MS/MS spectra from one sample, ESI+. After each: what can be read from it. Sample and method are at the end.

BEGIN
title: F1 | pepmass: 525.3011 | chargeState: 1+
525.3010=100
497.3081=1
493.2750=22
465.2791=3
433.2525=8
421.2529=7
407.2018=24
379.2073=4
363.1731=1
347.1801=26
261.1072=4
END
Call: Neutral losses: CH4O to 493.2750, C2H4O2 to 465.2791. Tentative formulas, best first: C35H41O4+ 0.33. Eluted at 476 s.

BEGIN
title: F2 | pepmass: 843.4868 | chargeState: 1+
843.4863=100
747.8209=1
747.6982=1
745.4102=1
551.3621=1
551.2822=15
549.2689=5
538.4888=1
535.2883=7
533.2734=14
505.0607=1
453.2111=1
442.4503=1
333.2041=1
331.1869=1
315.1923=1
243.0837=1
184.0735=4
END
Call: Ion formula probably C45H72NaO13+. Eluted at 491 s.
Annotated peaks: 843.4863: precursor; 745.4102: C39H62NaO12+ (loss of C6H10O); 551.2822: C27H44NaO10+; 333.2041: C18H30NaO4+; 331.1869: C18H28NaO4+; 315.1923: C18H28NaO3+; 243.0837: C9H16NaO6+; 184.0735: C9H12O4+•

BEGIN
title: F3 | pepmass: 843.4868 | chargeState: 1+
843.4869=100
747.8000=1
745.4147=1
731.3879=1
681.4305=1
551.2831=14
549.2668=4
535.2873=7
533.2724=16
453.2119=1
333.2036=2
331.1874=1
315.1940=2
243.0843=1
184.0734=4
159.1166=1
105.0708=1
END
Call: Ion formula probably C45H72NaO13+. Eluted at 490 s.
Annotated peaks: 843.4869: precursor; 549.2668: C27H42NaO10+; 535.2873: C27H44NaO9+; 333.2036: C18H30NaO4+; 331.1874: C18H28NaO4+; 315.1940: C18H28NaO3+; 184.0734: C9H12O4+•

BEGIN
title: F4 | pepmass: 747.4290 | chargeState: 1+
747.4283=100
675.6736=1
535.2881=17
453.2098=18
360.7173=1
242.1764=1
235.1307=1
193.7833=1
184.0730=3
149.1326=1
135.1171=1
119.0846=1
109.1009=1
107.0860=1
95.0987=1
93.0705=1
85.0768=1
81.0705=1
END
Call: Small ions: 149.1326 C11H17+, 135.1171 C10H15+, 81.0705 C6H9+. Eluted at 477 s.

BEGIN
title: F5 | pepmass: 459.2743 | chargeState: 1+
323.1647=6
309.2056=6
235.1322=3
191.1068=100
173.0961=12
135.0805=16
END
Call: Likely CCCCOCCOCC(O)COc1ccc(C(C)(C)c2ccc(OCC3CO3)cc2)cc1 (C27H38O6, [M+H]+). Eluted at 484 s.
Annotated peaks: 309.2056: C18H29O4+ from *C(C)(C)c1ccc(OCC(O)COCCOCCCC)cc1; 191.1068: C12H15O2+ from *C(C)(C)c1ccc(OCC2CO2)cc1; 173.0961: C12H13O+; 135.0805: C9H11O+
Possible structures for C27H38O6 [M+H]+ (probability): CCCCOCCOCC(O)COc1ccc(C(C)(C)c2ccc(OCC3CO3)cc2)cc1: 0.70; none of these: 0.30

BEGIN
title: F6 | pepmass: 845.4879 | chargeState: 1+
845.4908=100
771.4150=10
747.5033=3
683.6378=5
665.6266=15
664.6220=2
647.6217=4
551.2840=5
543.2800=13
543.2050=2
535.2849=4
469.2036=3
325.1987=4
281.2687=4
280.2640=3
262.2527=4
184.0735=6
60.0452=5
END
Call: Small ions: 60.0452 C2H6NO+. Eluted at 476 s.

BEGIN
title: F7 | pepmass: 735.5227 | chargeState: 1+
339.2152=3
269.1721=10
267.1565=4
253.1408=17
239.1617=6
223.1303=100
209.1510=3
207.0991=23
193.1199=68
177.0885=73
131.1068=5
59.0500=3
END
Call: Ion formula probably C37H76NaO12+. This ion alone may not settle the call. Eluted at 482 s.
Annotated peaks: 269.1721: C13H26NaO4+; 239.1617: C12H24NaO3+; 131.1068: C7H15O2+

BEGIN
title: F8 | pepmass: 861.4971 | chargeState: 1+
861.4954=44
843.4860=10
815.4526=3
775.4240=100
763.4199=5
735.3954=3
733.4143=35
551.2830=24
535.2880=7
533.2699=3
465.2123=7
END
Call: Ion formula probably C45H74NaO14+. Eluted at 486 s.
Annotated peaks: 861.4954: precursor; 843.4860: C45H72NaO13+ (loss of H2O)

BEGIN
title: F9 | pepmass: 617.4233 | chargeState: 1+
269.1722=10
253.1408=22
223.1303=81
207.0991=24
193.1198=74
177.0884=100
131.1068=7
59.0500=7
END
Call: Small ions: 131.1068 C7H15O2+, 59.0500 C3H7O+. Eluted at 478 s.

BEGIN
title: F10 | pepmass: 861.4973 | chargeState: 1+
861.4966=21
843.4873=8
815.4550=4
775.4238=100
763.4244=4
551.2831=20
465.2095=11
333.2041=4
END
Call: Ion formula probably C45H74NaO14+. Eluted at 484 s.
Annotated peaks: 861.4966: precursor; 843.4873: C45H72NaO13+ (loss of H2O); 465.2095: C22H34NaO9+; 333.2041: C18H30NaO4+

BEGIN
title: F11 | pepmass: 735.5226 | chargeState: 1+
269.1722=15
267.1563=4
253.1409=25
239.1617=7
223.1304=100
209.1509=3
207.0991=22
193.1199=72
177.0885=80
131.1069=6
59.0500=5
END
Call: Ion formula probably C37H76NaO12+. This ion alone may not settle the call. Eluted at 478 s.
Annotated peaks: 269.1722: C13H26NaO4+; 239.1617: C12H24NaO3+; 131.1069: C7H15O2+; 59.0500: C3H7O+

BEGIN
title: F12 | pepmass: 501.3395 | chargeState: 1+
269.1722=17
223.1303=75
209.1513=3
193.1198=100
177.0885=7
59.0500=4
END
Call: Tentative formulas, best first: C25H50NaO8+ 0.26. Eluted at 477 s.

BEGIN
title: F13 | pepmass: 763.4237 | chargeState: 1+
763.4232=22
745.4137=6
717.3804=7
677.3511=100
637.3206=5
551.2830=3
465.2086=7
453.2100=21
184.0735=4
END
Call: Ion formula probably C39H64NaO13+. Eluted at 476 s.
Annotated peaks: 763.4232: precursor; 745.4137: C39H62NaO12+ (loss of H2O); 717.3804: C37H58NaO12+ (loss of C2H6O); 465.2086: C22H34NaO9+

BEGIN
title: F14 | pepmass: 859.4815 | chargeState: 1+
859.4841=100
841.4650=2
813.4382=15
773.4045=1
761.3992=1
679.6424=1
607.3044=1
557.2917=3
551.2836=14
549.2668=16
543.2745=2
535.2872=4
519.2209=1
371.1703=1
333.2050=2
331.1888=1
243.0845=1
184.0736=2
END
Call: Ion formula probably C45H72NaO14+. This scan alone may not settle the call. Eluted at 478 s.
Annotated peaks: 859.4841: precursor; 813.4382: C43H66NaO13+ (loss of C2H6O); 557.2917: C26H46NaO11+; 549.2668: C27H42NaO10+; 535.2872: C27H44NaO9+; 371.1703: C18H27O8+; 331.1888: C18H28NaO4+; 243.0845: C9H16NaO6+; 184.0736: C9H12O4+•

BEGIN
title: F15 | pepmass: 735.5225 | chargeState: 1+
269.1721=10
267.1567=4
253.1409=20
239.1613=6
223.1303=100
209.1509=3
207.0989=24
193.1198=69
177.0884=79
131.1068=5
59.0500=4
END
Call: Ion formula probably C37H76NaO12+. This ion alone may not settle the call. Eluted at 481 s.
Annotated peaks: 269.1721: C13H26NaO4+; 239.1613: C12H24NaO3+; 131.1068: C7H15O2+; 59.0500: C3H7O+

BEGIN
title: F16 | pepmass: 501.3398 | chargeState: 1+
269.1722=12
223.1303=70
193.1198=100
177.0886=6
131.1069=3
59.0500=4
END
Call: Tentative formulas, best first: C25H50NaO8+ 0.23. Eluted at 480 s.

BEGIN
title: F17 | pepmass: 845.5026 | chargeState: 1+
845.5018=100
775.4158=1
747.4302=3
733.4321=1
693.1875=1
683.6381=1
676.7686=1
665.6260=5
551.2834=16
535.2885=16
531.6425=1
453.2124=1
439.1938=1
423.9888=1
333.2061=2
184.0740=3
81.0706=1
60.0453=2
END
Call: Small ions: 81.0706 C6H9+, 60.0453 C2H6NO+. Eluted at 489 s.

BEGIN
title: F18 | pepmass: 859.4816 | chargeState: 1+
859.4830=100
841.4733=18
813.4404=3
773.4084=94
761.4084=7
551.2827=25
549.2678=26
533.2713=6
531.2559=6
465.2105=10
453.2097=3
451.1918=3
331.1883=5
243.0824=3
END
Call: Ion formula probably C45H72NaO14+. Eluted at 488 s.
Annotated peaks: 859.4830: precursor; 841.4733: C45H70NaO13+ (loss of H2O); 533.2713: C27H42NaO9+; 531.2559: C27H40NaO9+; 331.1883: C18H28NaO4+

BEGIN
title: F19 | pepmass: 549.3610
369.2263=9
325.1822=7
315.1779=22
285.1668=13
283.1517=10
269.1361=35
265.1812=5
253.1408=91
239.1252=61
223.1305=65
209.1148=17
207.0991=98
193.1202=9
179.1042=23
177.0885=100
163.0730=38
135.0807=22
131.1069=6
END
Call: Small ions: 135.0807 C9H11O+, 131.1069 C7H15O2+. Tentative formulas, best first: C26H54NaO10+ 0.15. Eluted at 484 s.

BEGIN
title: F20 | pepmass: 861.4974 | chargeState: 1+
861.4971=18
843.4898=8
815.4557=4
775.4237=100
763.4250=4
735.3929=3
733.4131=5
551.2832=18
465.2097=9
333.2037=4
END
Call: Ion formula probably C45H74NaO14+. Eluted at 485 s.
Annotated peaks: 861.4971: precursor; 843.4898: C45H72NaO13+ (loss of H2O); 465.2097: C22H34NaO9+

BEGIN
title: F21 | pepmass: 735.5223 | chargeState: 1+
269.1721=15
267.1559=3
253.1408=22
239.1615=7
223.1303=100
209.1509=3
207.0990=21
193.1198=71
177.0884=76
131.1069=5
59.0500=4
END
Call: Ion formula probably C37H76NaO12+. This ion alone may not settle the call. Eluted at 480 s.
Annotated peaks: 269.1721: C13H26NaO4+; 239.1615: C12H24NaO3+; 131.1069: C7H15O2+

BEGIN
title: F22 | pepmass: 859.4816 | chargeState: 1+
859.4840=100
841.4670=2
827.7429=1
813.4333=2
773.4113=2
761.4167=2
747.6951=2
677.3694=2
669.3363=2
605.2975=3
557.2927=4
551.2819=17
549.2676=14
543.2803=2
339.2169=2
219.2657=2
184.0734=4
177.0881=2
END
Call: Ion formula probably C45H72NaO14+. Eluted at 480 s.
Annotated peaks: 859.4840: precursor; 677.3694: C31H58NaO14+; 605.2975: C32H45O11+; 557.2927: C26H46NaO11+; 551.2819: C27H44NaO10+; 339.2169: C19H31O5+; 184.0734: C9H12O4+•; 177.0881: C9H14NaO2+

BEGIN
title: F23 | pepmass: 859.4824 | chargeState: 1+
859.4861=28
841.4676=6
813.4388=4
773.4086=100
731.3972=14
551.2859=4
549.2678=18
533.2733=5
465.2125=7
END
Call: Ion formula probably C45H72NaO14+. Eluted at 491 s.
Annotated peaks: 859.4861: precursor; 841.4676: C45H70NaO13+ (loss of H2O); 465.2125: C24H33O9+

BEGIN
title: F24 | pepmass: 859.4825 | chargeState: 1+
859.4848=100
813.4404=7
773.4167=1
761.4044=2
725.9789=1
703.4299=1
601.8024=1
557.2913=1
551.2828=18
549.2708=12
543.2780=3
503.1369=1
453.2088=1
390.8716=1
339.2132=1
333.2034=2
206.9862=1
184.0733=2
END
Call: Ion formula probably C45H72NaO14+. This scan alone may not settle the call. Eluted at 479 s.
Annotated peaks: 859.4848: precursor; 813.4404: C43H66NaO13+ (loss of C2H6O); 703.4299: C36H63O13+; 557.2913: C26H46NaO11+; 549.2708: C29H41O10+; 503.1369: C19H28NaO14+; 339.2132: C17H32NaO5+; 333.2034: C18H30NaO4+; 184.0733: C9H12O4+•

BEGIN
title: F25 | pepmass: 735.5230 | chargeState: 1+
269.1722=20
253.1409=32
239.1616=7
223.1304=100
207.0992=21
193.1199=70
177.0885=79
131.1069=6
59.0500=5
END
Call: Ion formula probably C37H76NaO12+. This ion alone may not settle the call. Eluted at 476 s.
Annotated peaks: 269.1722: C13H26NaO4+; 239.1616: C12H24NaO3+; 131.1069: C7H15O2+; 59.0500: C3H7O+

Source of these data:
Species: Quercus rubra
Acquired on: Orbitrap Fusion
Setting: botanical garden, adult live plants
Material: leaf
Data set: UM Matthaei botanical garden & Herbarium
Keywords: Plant peptides
